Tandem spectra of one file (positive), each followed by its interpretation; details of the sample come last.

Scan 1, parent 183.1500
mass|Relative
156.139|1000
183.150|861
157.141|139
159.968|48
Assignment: Ion C10H19N2O+, likely [M+H]+ of C10H18N2O; structure open. This scan alone may not settle the call. Eluted at 3.4 min.
Peak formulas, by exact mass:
- 156.139 C9H18NO+ (loss of HCN)
- 183.150 C10H19N2O+ (precursor)

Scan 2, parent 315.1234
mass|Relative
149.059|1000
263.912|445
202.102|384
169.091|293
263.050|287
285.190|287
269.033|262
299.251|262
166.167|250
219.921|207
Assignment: Ion formula probably C18H19O5+. This ion alone may not settle the call. Some main peaks are unassigned, so the spectrum may be mixed. Eluted at 2.8 min.

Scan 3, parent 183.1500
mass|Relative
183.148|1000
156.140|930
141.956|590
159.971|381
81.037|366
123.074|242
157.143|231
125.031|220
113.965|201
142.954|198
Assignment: Ion formula probably C10H19N2O+. This spectrum alone may not be enough to confirm it. Some main peaks are unassigned, so the spectrum may be mixed. Eluted at 3.8 min.

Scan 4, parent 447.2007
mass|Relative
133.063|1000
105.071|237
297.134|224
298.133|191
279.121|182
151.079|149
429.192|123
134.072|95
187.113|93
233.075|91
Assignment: Ion formula probably C24H31O8+. This scan alone may not settle the call. Some main peaks are unassigned, so the spectrum may be mixed. Eluted at 4.5 min.

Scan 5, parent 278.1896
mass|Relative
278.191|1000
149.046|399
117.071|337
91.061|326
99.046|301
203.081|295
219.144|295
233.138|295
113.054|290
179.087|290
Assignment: Ion formula probably C20H24N+. This scan alone may not settle the call. Some main peaks are unassigned, so the spectrum may be mixed. Eluted at 4.6 min.

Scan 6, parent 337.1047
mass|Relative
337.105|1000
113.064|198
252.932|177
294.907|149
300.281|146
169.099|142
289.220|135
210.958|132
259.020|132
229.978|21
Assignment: Ion formula probably C18H18NaO5+. This ion alone may not settle the call. Eluted at 3.8 min.

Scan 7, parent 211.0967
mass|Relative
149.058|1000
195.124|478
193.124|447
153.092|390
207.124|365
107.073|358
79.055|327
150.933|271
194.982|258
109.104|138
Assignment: Ion formula C11H15O4+; adduct and structure open. This scan alone may not settle the call. Some main peaks are unassigned, so the spectrum may be mixed. Eluted at 3.3 min.

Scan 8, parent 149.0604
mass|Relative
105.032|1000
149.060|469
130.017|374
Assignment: Ion formula probably C9H9O2+. Possibly formed in the source. Some main peaks are unassigned, so the spectrum may be mixed. Eluted at 4.6 min.

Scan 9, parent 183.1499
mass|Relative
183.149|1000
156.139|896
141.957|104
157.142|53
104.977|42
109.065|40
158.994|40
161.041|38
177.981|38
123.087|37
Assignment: Ion C10H19N2O+, likely [M+H]+ of C10H18N2O; structure open. This scan alone may not settle the call. Eluted at 3.2 min.
Peak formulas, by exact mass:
- 109.065 C7H9O+ (loss of C3H10N2)
- 156.139 C9H18NO+ (loss of HCN)
- 183.149 C10H19N2O+ (precursor)

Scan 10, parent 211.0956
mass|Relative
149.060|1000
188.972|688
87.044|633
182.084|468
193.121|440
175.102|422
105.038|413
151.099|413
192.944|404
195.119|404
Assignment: Ion formula probably C11H15O4+. This scan alone may not settle the call. Some main peaks are unassigned, so the spectrum may be mixed. Eluted at 3.2 min.

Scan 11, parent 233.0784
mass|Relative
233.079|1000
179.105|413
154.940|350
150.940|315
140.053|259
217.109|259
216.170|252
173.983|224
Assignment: Ion formula probably C11H14NaO4+. This ion alone may not settle the call. Some main peaks are unassigned, so the spectrum may be mixed. Eluted at 3.2 min.

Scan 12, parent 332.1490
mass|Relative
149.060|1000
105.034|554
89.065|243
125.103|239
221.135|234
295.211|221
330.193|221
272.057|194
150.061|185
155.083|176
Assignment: Ion formula probably C18H22NO5+. Some main peaks are unassigned, so the spectrum may be mixed. Eluted at 3.3 min.

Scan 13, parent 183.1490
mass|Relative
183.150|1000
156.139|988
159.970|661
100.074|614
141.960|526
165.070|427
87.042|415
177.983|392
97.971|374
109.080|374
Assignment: Ion formula probably C10H19N2O+. This spectrum alone may not be enough to confirm it. Some main peaks are unassigned, so the spectrum may be mixed. Eluted at 3.8 min.

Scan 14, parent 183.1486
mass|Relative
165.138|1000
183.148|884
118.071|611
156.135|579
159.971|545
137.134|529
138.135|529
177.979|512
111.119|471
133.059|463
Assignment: Neutral losses: H2O to 165.138. No confident formula. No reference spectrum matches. Eluted at 4.4 min.

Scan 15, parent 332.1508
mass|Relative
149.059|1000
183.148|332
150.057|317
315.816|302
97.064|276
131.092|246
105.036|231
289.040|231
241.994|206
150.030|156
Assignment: Ion formula probably C18H22NO5+. This scan alone may not settle the call. Eluted at 3.9 min.

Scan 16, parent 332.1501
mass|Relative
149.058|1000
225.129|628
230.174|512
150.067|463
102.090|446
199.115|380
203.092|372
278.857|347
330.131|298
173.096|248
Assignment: Ion formula probably C18H22NO5+. This scan alone may not settle the call. Eluted at 2.8 min.

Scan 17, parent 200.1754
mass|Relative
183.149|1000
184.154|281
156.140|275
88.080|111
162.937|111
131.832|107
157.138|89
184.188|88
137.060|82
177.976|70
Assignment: Ion formula probably C10H22N3O+. This spectrum alone may not be enough to confirm it. Eluted at 3.4 min.
Peak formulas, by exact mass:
- 183.149 C10H19N2O+ (loss of NH3)
Structure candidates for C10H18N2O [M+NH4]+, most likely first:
- N-(1-cyano-2-methylpropyl)-2,2-dimethylpropanamide, CC(C)C(C#N)NC(=O)C(C)(C)C: 11%
- N-(2-cyanobutan-2-yl)-2,2-dimethylpropanamide, CCC(C)(C#N)NC(=O)C(C)(C)C: 7%
- N-(1-cyanobutyl)-2,2-dimethylpropanamide, CCCC(C#N)NC(=O)C(C)(C)C: 5%
- N-(1-cyano-2-methylpropyl)-3-methylbutanamide, CC(C)CC(=O)NC(C#N)C(C)C: 4%
- something else: 73%

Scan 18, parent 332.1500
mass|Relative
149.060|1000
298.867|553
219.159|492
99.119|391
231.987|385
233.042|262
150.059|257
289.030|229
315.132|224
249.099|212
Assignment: Ion formula probably C18H22NO5+. This scan alone may not settle the call. Some main peaks are unassigned, so the spectrum may be mixed. Eluted at 3.8 min.

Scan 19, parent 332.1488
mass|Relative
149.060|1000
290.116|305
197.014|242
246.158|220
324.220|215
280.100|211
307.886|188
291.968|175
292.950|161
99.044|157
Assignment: Ion formula probably C18H22NO5+. This scan alone may not settle the call. Eluted at 3.9 min.

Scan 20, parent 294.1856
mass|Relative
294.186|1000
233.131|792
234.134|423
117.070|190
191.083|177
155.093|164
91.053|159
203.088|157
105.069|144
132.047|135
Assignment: Ion formula C20H24NO+; adduct and structure open. Eluted at 4.3 min.

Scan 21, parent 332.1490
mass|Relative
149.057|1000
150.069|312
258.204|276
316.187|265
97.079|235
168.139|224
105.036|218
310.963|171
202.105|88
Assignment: Ion formula probably C18H22NO5+. Some main peaks are unassigned, so the spectrum may be mixed. Eluted at 3.2 min.

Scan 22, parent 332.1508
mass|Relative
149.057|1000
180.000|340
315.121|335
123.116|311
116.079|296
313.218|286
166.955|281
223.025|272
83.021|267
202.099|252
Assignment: Ion formula probably C18H22NO5+. This scan alone may not settle the call. Some main peaks are unassigned, so the spectrum may be mixed. Eluted at 3.4 min.

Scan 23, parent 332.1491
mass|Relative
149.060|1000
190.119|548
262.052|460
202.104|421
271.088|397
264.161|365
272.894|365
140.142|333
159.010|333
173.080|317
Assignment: Ion formula probably C18H22NO5+. This scan alone may not settle the call. Eluted at 3.5 min.

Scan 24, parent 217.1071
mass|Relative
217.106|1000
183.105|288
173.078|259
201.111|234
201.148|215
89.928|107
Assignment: Ion formula probably C10H17O5+. This ion alone may not settle the call. Eluted at 4.0 min.

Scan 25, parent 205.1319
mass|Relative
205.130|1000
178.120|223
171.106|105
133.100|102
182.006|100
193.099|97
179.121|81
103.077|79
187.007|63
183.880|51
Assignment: Ion formula C10H18N2NaO+; adduct and structure open. This ion alone may not settle the call. Eluted at 3.2 min.

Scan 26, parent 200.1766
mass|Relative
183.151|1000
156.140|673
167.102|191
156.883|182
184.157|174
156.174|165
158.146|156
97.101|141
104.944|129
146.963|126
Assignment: Ion formula probably C10H22N3O+. This spectrum alone may not be enough to confirm it. Eluted at 3.3 min.

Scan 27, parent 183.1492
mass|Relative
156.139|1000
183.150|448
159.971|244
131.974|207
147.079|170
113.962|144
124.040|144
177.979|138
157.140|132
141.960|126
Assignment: Ion formula probably C10H19N2O+. This spectrum alone may not be enough to confirm it. Eluted at 3.8 min.

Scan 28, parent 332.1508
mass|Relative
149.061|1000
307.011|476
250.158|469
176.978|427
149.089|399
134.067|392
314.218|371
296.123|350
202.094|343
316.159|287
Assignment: Ion formula probably C18H22NO5+. This scan alone may not settle the call. Some main peaks are unassigned, so the spectrum may be mixed. Eluted at 3.0 min.

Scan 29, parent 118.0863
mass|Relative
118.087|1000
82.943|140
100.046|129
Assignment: Ion formula C5H12NO2+; adduct and structure open. Eluted at 4.1 min.

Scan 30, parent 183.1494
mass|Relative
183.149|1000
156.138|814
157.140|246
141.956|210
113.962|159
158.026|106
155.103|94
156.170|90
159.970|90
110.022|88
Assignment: Ion formula probably C10H19N2O+. Eluted at 3.2 min.

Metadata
Species: Homo sapiens
Acquired on: maXis
Sample: extract: ethanol-water (1:1); clinical group: healthy; method: C18 reverse phase, ESI positive, maXis; material: skin swab
Study: Metabolites of psoriasis vs healthy skin Pilot study
